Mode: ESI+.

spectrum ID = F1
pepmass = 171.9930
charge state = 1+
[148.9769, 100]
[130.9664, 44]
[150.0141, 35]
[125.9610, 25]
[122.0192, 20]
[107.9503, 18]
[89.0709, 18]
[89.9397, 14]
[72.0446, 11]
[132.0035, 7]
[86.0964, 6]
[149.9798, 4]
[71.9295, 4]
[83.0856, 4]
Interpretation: Reads as inorganic or metal-containing ion. tR 3.9 min.

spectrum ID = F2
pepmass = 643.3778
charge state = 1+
[432.3104, 100] (C26H42NO4+)
[76.0394, 82] (C2H6NO2+)
[414.3005, 59] (C26H40NO3+)
[433.3140, 30]
[339.2680, 28] (C24H35O+)
[415.3033, 17]
[321.2628, 16] (C17H37O5+)
[450.3213, 13] (C26H44NO5+ (loss of C6H11NO6))
[141.0183, 12] (C6H5O4+)
[413.3018, 11] (C22H41N2O5+)
[85.0656, 9] (C5H9O+)
[158.0833, 7]
[147.1185, 7]
[340.2779, 6]
Interpretation: Tentatively Glycochenodeoxycholic acid 3-glucuronide, CC(CCC(=O)NCC(=O)O)C1CCC2C3C(O)CC4CC(OC5OC(C(=O)O)C(O)C(O)C5O)CCC4(C)C3CCC12C or a related isomer (C32H51NO11, [M+NH4]+). Likely class: Steroids and steroid derivatives. tR 3.9 min.
Candidates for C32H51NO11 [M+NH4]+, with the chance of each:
- Glycochenodeoxycholic acid 3-glucuronide, CC(CCC(=O)NCC(=O)O)C1CCC2C3C(O)CC4CC(OC5OC(C(=O)O)C(O)C(O)C5O)CCC4(C)C3CCC12C: 33%
- not listed: 67%

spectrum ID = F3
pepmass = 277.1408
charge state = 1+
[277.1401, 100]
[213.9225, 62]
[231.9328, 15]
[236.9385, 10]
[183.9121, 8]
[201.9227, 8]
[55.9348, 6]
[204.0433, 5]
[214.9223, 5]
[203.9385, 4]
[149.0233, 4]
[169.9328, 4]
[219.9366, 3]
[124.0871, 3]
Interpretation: Ion formula C14H22NaO4+; adduct and structure open. This ion alone may not settle the call. tR 4.0 min.

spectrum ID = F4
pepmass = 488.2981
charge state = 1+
[488.2982, 100] (C26H43NNaO6+ precursor)
[199.0244, 54] (C8H7O6+)
[313.2177, 22] (C21H29O2+ (loss of C5H14NNaO4))
[314.1797, 6]
[470.2951, 6]
[163.0007, 5] (C6H4NaO4+)
[112.0767, 5]
[202.1096, 5]
[229.0897, 4]
[75.0623, 4]
[415.9449, 4]
[143.0947, 3]
[61.9114, 3]
Interpretation: Tentatively glycocholic acid, CC(CCC(=O)NCC(=O)O)C1CCC2C3C(O)CC4CC(O)CCC4(C)C3CC(O)C12C or a related isomer (C26H43NO6, [M+Na]+). Likely class: Steroids and steroid derivatives. This scan alone may not settle the call. tR 3.9 min.

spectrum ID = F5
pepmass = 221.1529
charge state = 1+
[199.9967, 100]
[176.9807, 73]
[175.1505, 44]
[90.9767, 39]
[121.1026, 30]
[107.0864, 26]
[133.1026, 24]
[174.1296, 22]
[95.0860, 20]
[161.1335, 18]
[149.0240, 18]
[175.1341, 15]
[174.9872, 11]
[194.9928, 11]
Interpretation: Ion formula C14H21O2+; adduct and structure open. This scan alone may not settle the call. Some main peaks are unassigned, so the spectrum may be mixed. tR 4.2 min.

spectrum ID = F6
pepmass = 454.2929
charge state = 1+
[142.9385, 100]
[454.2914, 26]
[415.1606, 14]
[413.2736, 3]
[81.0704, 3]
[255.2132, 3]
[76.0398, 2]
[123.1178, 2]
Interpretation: Tentative composition C26H41NNaO4+. This ion alone may not settle the call. Some main peaks are unassigned, so the spectrum may be mixed. tR 3.9 min.

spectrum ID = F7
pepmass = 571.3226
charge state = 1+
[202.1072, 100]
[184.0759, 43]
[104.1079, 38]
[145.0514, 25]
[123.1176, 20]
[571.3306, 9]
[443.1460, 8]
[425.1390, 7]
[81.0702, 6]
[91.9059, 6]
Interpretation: Low-mass fragments fit 123.1176 C9H15+, 104.1079 C5H14NO+, 81.0702 C6H9+. Tentative formulas, best first: C28H47N2O10+ (score 0.10, explains 82%). tR 3.8 min.

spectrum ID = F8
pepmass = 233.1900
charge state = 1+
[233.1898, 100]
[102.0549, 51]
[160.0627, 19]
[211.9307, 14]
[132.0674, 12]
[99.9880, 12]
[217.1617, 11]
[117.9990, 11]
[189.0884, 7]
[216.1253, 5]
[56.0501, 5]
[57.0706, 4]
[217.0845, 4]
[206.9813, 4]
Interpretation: Low-mass fragments fit 57.0706 C4H9+. tR 4.2 min.

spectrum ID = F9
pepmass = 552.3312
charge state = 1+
[184.0733, 100] (C5H15NO4P+)
[104.1069, 89] (C5H14NO+)
[454.2926, 26] (C21H45NO7P+ (loss of C5H6O2))
[86.0964, 17] (C5H12N+)
[455.2960, 9]
[60.0812, 6] (C3H10N+)
[124.9998, 6] (C2H6O4P+)
[185.0769, 6]
[341.2120, 5]
[105.1113, 4]
[534.3297, 4]
[184.0504, 3]
[89.0604, 3]
[81.0706, 3]
Interpretation: Tentatively the lipid LPC 18:2;O2 (C26H50NO9P, [M+H]+). tR 3.9 min.

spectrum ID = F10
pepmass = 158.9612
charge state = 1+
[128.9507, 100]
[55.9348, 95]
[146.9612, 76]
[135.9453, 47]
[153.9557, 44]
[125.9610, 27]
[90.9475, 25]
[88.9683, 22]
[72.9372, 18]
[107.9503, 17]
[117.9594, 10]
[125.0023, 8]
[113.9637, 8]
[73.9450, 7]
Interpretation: Reads as inorganic or metal-containing ion. tR 3.9 min.

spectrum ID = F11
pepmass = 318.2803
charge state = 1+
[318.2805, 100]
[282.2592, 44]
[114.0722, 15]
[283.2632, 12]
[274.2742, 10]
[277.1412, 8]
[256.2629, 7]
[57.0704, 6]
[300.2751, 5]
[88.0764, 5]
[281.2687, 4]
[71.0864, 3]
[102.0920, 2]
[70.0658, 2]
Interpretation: Precursor loses 2 H2O to 282.2592. Low-mass fragments fit 88.0764 C4H10NO+, 71.0864 C5H11+, 57.0704 C4H9+. tR 4.1 min.

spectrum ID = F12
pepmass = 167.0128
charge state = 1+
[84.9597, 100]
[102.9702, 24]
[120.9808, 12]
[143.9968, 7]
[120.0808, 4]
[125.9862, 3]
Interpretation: Reads as inorganic or metal-containing ion. tR 3.8 min.

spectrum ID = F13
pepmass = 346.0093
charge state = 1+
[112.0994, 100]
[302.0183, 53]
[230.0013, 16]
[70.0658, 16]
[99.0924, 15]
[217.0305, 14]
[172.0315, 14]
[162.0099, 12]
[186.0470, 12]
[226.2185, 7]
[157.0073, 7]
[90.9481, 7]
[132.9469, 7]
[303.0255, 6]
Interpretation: Precursor loses CO2 to 302.0183. Low-mass fragments fit 99.0924 C5H11N2+, 70.0658 C4H8N+. tR 4.1 min.

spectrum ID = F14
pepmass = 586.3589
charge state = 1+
[357.2776, 100] (C24H37O2+)
[81.0706, 31] (C6H9+)
[358.2873, 30] (C24H38O2+•)
[184.0760, 19] (C12H10NO+)
[175.1495, 12]
[161.1333, 10] (C12H17+)
[135.1179, 9]
[147.1184, 8]
[339.2715, 8]
[107.0860, 7] (C8H11+)
[141.0202, 7]
[95.0863, 7] (C7H11+)
[205.8587, 6]
[374.2761, 5]
Interpretation: Tentatively hyodeoxycholate 6-O-(beta-glucuronate), CC(CCC(=O)O)C1CCC2C3CC(OC4OC(C(=O)O)C(O)C(O)C4O)C4CC(O)CCC4(C)C3CCC12C or a related isomer (C30H48O10, [M+NH4]+). Likely class: Steroids and steroid derivatives. tR 3.9 min.
Candidates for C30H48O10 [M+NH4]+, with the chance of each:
- hyodeoxycholate 6-O-(beta-glucuronate), CC(CCC(=O)O)C1CCC2C3CC(OC4OC(C(=O)O)C(O)C(O)C4O)C4CC(O)CCC4(C)C3CCC12C: 24%
- chenodeoxycholoyl-24-O-(beta-glucuronate), CC(CCC(=O)OC1OC(C(=O)O)C(O)C(O)C1O)C1CCC2C3C(O)CC4CC(O)CCC4(C)C3CCC12C: 10%
- hyodeoxycholoyl-24-O-(beta-glucuronate), CC(CCC(=O)OC1OC(C(=O)O)C(O)C(O)C1O)C1CCC2C3CC(O)C4CC(O)CCC4(C)C3CCC12C: 6%
- deoxycholic acid 3-glucuronide, CC(CCC(=O)O)C1CCC2C3CCC4CC(OC5OC(C(=O)O)C(O)C(O)C5O)CCC4(C)C3CC(O)C12C: 6%
- not listed: 54%

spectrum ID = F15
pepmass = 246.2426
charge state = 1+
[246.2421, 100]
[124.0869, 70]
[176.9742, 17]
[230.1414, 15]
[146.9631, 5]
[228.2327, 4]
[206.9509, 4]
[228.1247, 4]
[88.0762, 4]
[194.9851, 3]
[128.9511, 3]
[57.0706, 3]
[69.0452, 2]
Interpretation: Tentative composition C14H32NO2+. tR 3.8 min.

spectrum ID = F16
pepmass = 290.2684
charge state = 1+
[290.2681, 100] (C16H36NO3+ precursor)
[242.2476, 33] (C15H32NO+ (loss of CH4O2))
[122.0813, 9] (C4H12NO3+ (loss of C12H24))
[243.2506, 8]
[88.0756, 8] (C4H10NO+)
[74.0603, 8] (C3H8NO+)
[97.0648, 5] (C6H9O+ (loss of C10H27NO2))
[56.0499, 4] (C3H6N+)
[118.0864, 4] (C5H12NO2+ (loss of C11H24O))
[58.0656, 4] (C3H8N+)
[109.0659, 3]
[272.2625, 3]
[57.0707, 3] (C4H9+)
[71.0863, 3] (C5H11+)
Interpretation: Ion C16H36NO3+, likely [M+H]+ of C16H35NO3; structure open. Likely class: Organonitrogen compounds. tR 4.2 min.
Candidates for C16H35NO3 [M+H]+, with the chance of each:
- N,N-bis(2-hydroxyethyl)dodecan-1-amine oxide, CCCCCCCCCCCC[N+]([O-])(CCO)CCO: 49%
- not listed: 51%

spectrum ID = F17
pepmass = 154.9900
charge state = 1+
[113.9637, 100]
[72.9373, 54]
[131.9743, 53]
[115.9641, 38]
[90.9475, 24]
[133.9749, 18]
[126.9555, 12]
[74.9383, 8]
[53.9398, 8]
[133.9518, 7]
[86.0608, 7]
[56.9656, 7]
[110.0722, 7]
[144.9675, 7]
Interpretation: Reads as inorganic or metal-containing ion. tR 4.1 min.

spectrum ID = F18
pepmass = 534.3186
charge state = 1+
[104.1069, 100] (C5H14NO+)
[475.2441, 30] (C21H41NaO8P+ (loss of C3H9N))
[184.0761, 23] (C12H10NO+)
[86.0964, 17] (C5H12N+)
[146.9820, 15] (C2H5NaO4P+)
[476.2548, 11]
[534.3204, 5] (C24H50NNaO8P+ precursor)
[351.2526, 3]
[97.1021, 2]
[105.1112, 2]
Interpretation: Tentatively the lipid LPC 16:0;O (C24H50NO8P, [M+Na]+). tR 4.1 min.

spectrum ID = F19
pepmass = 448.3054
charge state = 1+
[414.2997, 100]
[76.0394, 63] (C2H6NO2+)
[412.2838, 51] (C26H38NO3+ (loss of 2 H2O))
[337.2516, 43] (C24H33O+ (loss of C2H9NO4))
[339.2680, 36] (C24H35O+ (loss of C2H7NO4))
[119.0854, 31] (C9H11+)
[321.2566, 29] (C24H33+ (loss of C2H9NO5))
[158.0809, 28] (C7H12NO3+)
[319.2422, 25] (C24H31+ (loss of C2H11NO5))
[107.0855, 19] (C8H11+)
[159.1166, 19] (C12H15+)
[161.1324, 18] (C12H17+)
[209.1326, 18] (C16H17+)
[147.1175, 18] (C11H15+)
Interpretation: Ion formula C26H42NO5+; adduct and structure open. Likely class: Steroids and steroid derivatives. tR 3.9 min.

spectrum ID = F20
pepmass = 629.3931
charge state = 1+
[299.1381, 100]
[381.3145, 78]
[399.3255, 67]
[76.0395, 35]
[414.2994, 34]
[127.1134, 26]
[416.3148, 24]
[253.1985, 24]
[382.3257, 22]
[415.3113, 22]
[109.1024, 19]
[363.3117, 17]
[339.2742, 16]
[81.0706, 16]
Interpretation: Tentative composition C33H57O11+. This scan alone may not settle the call. tR 3.9 min.

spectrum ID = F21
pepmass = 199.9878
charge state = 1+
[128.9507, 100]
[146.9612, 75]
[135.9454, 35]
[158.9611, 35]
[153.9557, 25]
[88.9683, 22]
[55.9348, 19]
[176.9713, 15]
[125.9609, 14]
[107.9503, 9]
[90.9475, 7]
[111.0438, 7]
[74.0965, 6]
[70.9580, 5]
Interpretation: Reads as inorganic or metal-containing ion. tR 3.9 min.

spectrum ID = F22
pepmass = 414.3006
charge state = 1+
[414.2999, 100] (C26H40NO3+ precursor)
[142.9385, 96]
[76.0394, 73] (C2H6NO2+)
[339.2673, 51] (C24H35O+ (loss of C2H5NO2))
[321.2566, 46] (C24H33+ (loss of C2H7NO3))
[215.1824, 34]
[107.0855, 30] (C8H11+)
[161.1323, 29] (C12H17+)
[81.0700, 27] (C6H9+)
[158.0831, 25]
[147.1166, 25] (C11H15+)
[121.1012, 24] (C9H13+)
[135.1169, 24] (C10H15+)
[201.1636, 24] (C15H21+)
Interpretation: Ion formula C26H40NO3+; adduct and structure open. Likely class: Steroids and steroid derivatives. tR 3.9 min.

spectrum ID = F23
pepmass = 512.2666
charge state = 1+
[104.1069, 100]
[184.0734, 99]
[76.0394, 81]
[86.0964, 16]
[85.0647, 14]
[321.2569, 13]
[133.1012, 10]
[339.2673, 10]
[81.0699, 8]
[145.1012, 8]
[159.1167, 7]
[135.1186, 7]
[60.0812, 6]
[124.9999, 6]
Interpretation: Low-mass fragments fit 159.1167 C12H15+, 145.1012 C11H13+, 133.1012 C10H13+, 104.1069 C5H14NO+, 86.0964 C5H12N+, 81.0699 C6H9+, 76.0394 C2H6NO2+, 60.0812 C3H10N+. tR 4.1 min.

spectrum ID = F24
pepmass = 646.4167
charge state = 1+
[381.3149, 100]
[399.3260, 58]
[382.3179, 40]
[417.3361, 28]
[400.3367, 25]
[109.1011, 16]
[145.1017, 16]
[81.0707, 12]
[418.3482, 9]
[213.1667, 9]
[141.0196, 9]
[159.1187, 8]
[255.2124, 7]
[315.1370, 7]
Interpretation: Ion C33H60NO11+, likely [M+NH4]+ of C33H56O11; structure open. tR 4.0 min.

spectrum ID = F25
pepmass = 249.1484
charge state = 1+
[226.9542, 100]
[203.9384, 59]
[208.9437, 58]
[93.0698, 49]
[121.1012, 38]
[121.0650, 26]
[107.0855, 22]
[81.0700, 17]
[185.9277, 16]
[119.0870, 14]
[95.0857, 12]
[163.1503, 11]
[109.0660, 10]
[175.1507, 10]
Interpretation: Ion formula C15H21O3+; adduct and structure open. This scan alone may not settle the call. Some main peaks are unassigned, so the spectrum may be mixed. tR 4.2 min.

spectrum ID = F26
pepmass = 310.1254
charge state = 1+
[141.0158, 100] (C4H6NaO4+ (loss of C9H15NO2))
[263.1244, 65]
[123.1168, 60] (C9H15+ (loss of C4H6NNaO6))
[310.1249, 42] (C13H21NNaO6+ precursor)
[81.0707, 21] (C6H9+)
[156.0129, 15]
[156.0787, 13] (C9H11NNa+ (loss of C4H10O6))
[286.9251, 11]
[275.2047, 10]
[95.0859, 9] (C7H11+)
[264.1301, 7]
[109.1020, 5] (C8H13+)
[108.0454, 5]
[91.0549, 5] (C7H7+)
Interpretation: Tentative composition C13H21NNaO6+. tR 4.0 min.

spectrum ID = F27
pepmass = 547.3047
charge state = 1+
[414.2999, 100]
[415.3032, 33]
[76.0394, 16] (C2H6NO2+)
[339.2675, 15] (C24H35O+)
[321.2562, 10]
[158.0810, 9] (C7H12NO3+)
[201.1636, 8] (C15H21+)
[432.3190, 7]
[215.1828, 6] (C13H27S+)
[175.1506, 6] (C10H23S+)
[340.2755, 5]
[149.1338, 4]
[238.1468, 4] (C10H24NO3S+)
[184.0748, 3]
Interpretation: Tentatively CC(CCC(=O)NCC(=O)O)C1CCC2C3C(O)CC4CC(OS(=O)(=O)O)CCC4(C)C3CCC12C or a related isomer (C26H43NO8S, [M+NH4]+). Likely class: Steroids and steroid derivatives. tR 3.9 min.
Candidates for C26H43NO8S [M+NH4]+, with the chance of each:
- CC(CCC(=O)NCC(=O)O)C1CCC2C3C(O)CC4CC(OS(=O)(=O)O)CCC4(C)C3CCC12C: 21%
- glycodeoxycholic acid 3-sulfate, CC(CCC(=O)NCC(=O)O)C1CCC2C3CCC4CC(OS(=O)(=O)O)CCC4(C)C3CC(O)C12C: 5%
- glycochenodeoxycholic acid 7-sulfate, CC(CCC(=O)NCC(=O)O)C1CCC2C3C(OS(=O)(=O)O)CC4CC(O)CCC4(C)C3CCC12C: 3%
- not listed: 71%

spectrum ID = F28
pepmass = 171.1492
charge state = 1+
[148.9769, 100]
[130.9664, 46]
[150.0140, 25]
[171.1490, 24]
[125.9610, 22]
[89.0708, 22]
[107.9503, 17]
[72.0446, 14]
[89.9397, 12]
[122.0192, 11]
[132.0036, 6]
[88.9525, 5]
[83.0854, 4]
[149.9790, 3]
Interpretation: Tentative composition C9H19N2O+. Some main peaks are unassigned, so the spectrum may be mixed. tR 3.9 min.

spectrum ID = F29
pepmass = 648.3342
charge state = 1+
[472.3031, 100] (C26H43NNaO5+ (loss of C6H8O6))
[299.1378, 72] (C14H21NO6+•)
[473.3053, 30]
[648.3335, 26] (C32H51NNaO11+ precursor)
[219.1366, 15]
[156.1039, 13]
[264.2703, 10]
[454.3006, 10] (C21H44NO9+ (loss of C11H7NaO2))
[300.1444, 10] (C14H22NO6+)
[315.1015, 6] (C21H15O3+)
[299.1065, 6] (C21H15O2+)
[84.0811, 4] (C5H10N+)
[188.0727, 4]
[184.0749, 4]
Interpretation: Ion C32H51NNaO11+, likely [M+Na]+ of C32H51NO11; structure open. Likely class: Steroids and steroid derivatives. This scan alone may not settle the call. tR 3.9 min.
Candidates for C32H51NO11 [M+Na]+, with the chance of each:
- Glycochenodeoxycholic acid 3-glucuronide, CC(CCC(=O)NCC(=O)O)C1CCC2C3C(O)CC4CC(OC5OC(C(=O)O)C(O)C(O)C5O)CCC4(C)C3CCC12C: 11%
- CC(CCC(=O)NCC(=O)O)C1CCC2C3CCC4CC(OC5OC(C(=O)O)C(O)C(O)C5O)CCC4(C)C3CC(O)C12C (in silico): 8%
- not listed: 81%

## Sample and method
Species: Homo sapiens
MS platform: Q Exactive
Preparation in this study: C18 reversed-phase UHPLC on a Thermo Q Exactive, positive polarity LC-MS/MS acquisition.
Method: C18 RP-UHPLC, positive mode, Q Exactive
Material: blood plasma
Data set: ONR HumanStudy
MassIVE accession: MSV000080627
